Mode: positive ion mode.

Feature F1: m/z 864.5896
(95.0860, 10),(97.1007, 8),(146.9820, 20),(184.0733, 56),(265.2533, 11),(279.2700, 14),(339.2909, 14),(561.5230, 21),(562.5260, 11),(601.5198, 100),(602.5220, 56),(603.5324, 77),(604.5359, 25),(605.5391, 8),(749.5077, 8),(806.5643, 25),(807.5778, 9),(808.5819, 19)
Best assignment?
By mass alone: 97.1007 C7H13+, 95.0860 C7H11+. It comes off at 513 s.

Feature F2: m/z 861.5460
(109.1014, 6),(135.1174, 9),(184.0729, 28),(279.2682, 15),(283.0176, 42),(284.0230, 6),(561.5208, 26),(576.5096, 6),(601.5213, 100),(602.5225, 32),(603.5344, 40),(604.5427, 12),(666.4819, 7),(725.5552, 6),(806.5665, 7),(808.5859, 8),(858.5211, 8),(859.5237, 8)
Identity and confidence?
C45H82O13P+; most likely C45H81O13P as [M+H]+. No structure assigned. Confidence 0.79. It comes off at 528 s.
Fragment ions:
- m/z 725.5552 C42H77O9+
- m/z 604.5427 C39H72O4+•
- m/z 603.5344 C39H71O4+
- m/z 601.5213 C39H69O4+
- m/z 279.2682 C19H35O+
- m/z 184.0729 C9H12O4+•
- m/z 135.1174 C10H15+
- m/z 109.1014 C8H13+

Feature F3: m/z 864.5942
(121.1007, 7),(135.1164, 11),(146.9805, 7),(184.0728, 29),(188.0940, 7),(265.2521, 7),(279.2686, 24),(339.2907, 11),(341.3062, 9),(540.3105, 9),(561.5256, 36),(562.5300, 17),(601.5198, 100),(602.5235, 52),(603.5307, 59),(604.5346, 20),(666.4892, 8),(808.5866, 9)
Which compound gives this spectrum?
C45H87NO12P+; most likely C45H86NO12P as [M+H]+. No structure assigned. This scan alone may not settle the call. Confidence 0.79. It comes off at 541 s.
Fragment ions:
- m/z 601.5198 C39H69O4+
- m/z 561.5256 C37H69O3+
- m/z 341.3062 C21H41O3+
- m/z 339.2907 C24H37N+•
- m/z 279.2686 C19H35O+
- m/z 265.2521 C18H33O+
- m/z 184.0728 C5H15NO4P+
- m/z 135.1164 C10H15+
- m/z 121.1007 C9H13+
Candidates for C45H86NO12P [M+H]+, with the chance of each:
- CCCCCCCCC=CCCCCCCCC(=O)OC(COC=CCCCCCCCCCCCCCC)COP(=O)(O)OCCNCC1(O)OCC(O)C(O)C1O (in silico), p=0.13
- something else, p=0.87

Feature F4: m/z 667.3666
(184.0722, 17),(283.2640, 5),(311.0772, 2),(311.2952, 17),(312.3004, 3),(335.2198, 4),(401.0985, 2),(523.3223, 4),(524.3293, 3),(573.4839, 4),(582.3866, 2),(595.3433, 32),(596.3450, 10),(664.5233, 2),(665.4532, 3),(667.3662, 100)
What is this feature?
No confident match or formula. It comes off at 603 s.

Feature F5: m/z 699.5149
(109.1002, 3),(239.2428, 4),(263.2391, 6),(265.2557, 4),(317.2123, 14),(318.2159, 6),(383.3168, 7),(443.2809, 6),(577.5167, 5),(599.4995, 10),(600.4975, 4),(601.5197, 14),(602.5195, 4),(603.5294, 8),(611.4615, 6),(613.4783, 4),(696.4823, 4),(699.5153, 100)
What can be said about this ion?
Unknown. It comes off at 692 s.

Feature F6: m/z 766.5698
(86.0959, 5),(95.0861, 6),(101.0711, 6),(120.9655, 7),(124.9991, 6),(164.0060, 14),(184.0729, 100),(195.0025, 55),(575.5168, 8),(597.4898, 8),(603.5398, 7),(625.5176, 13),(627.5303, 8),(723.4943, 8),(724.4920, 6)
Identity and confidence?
By mass alone: 101.0711 C4H9N2O+, 95.0861 C7H11+. It comes off at 734 s.

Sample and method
Source given for the study: food metagenome
Mass spectrometer: maXis
Preparation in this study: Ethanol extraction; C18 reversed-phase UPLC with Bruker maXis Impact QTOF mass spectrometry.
Sample metadata: method: C18 RP-UPLC, Bruker maXis Impact QTOF; material: food; extract: ethanol
Data set: ONR - Human Diet - QTOF
